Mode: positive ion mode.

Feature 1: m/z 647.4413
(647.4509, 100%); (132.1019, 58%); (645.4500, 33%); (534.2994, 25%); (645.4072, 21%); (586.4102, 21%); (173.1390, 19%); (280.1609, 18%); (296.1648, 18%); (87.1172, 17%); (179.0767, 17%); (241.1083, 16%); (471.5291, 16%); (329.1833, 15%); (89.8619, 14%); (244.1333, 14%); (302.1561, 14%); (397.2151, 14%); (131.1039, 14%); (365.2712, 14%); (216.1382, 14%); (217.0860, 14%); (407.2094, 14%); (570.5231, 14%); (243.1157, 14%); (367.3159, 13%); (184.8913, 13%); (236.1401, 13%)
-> Low-mass fragments fit 173.1390 C7H17N4O+, 87.1172 C6H15+. No confident formula. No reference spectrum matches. Observed at 9.8 min.

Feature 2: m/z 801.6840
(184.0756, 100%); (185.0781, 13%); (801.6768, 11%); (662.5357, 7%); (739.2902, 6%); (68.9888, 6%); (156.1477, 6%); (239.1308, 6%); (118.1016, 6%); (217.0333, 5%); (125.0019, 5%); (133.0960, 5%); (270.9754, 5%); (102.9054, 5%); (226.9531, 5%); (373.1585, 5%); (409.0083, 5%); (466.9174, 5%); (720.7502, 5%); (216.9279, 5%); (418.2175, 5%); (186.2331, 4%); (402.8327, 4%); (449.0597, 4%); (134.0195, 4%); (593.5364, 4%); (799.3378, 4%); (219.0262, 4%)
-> Probably SM 41:1;O2, C46H93N2O6P, as [M+H]+. Confidence 0.75. Observed at 13.2 min.
Assigned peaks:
- 184.0756 C12H10NO+
- 593.5364 C33H74N2O4P+
- 801.6768 C46H94N2O6P+ (precursor)

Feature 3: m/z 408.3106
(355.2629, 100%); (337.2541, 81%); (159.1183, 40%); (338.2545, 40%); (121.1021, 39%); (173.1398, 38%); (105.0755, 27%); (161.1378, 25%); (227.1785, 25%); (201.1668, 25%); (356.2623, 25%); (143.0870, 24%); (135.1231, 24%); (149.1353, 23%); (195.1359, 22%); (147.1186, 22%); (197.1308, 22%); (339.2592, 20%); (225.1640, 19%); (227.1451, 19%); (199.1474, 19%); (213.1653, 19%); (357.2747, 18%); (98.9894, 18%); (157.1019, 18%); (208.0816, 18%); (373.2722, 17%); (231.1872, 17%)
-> [M+NH4]+ of C24H38O4; a weak lead is 7alpha-hydroxy-3-oxo-5beta-cholan-24-oate, CC(CCC(=O)O)C1CCC2C3C(O)CC4CC(=O)CCC4(C)C3CCC12C or something close to it. Much of the strong signal is not assigned to this ion. Observed at 6.0 min.

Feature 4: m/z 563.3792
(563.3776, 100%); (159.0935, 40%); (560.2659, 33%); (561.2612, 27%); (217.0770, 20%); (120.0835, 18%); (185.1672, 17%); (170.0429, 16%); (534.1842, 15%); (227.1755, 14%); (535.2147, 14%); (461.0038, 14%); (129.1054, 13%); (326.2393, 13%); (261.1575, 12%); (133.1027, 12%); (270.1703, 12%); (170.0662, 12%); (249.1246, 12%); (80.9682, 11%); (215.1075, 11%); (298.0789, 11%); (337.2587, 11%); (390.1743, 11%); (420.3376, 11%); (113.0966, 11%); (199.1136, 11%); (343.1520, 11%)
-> Low-mass fragments fit 113.0966 C7H13O+. No confident formula. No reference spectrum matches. Observed at 4.5 min.

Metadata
Sample origin: Mus musculus
Mass spectrometer: maXis
Study design: Metabolomes of organs from germ-free and specific pathogen free female mice were profiled to see how the microbiota shapes the chemistry of many body sites. Tissues were extracted with ethanol-water or methanol-water, with blanks and pooled mixes included.
Genotype: specific pathogen free
Sex: female
Method: extraction ethanol-water (9:1); C18 positive ESI
Health: healthy
Extract: ethanol-water (9:1)
Data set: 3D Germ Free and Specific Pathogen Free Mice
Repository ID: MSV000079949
